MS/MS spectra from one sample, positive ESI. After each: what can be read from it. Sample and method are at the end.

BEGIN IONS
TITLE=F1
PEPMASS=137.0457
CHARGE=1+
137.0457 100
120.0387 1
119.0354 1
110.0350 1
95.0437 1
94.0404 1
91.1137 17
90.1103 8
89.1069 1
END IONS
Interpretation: Low-mass fragments fit 110.0350 C4H4N3O+. Formula: undetermined. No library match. Observed at 316 s. CE 30.

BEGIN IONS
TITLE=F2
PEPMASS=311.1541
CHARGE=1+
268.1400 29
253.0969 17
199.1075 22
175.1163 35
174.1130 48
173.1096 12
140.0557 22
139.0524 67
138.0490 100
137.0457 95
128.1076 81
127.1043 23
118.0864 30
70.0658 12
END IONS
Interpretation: Low-mass fragments fit 128.1076 C7H14NO+, 118.0864 C5H12NO2+, 70.0658 C4H8N+. Formula: undetermined. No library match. Observed at 319 s. CE 30.

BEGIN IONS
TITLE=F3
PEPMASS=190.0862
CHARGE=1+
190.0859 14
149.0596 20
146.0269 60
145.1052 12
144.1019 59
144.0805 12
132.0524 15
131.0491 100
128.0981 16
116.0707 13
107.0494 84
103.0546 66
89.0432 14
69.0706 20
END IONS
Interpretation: Tentative composition C11H12NO2+. Observed at 316 s. CE 30.
Peak assignments: 69.0706 = C5H9+; 103.0546 = C8H7+; 107.0494 = C7H7O+; 131.0491 = C9H7O+; 144.0805 = C10H10N+; 149.0596 = C9H9O2+; 190.0859 = C11H12NO2+ precursor

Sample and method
Organism or sample type: Mus musculus gut microbiota
MS platform: Thermo Q Exactive Orbitrap
Treatment: 13C-inulin
Method: HILIC positive mode
Material: culture medium of fecal microbiota
Dose: 4 g/L
Time: 24 h
This injection: matrix: Media
Dataset: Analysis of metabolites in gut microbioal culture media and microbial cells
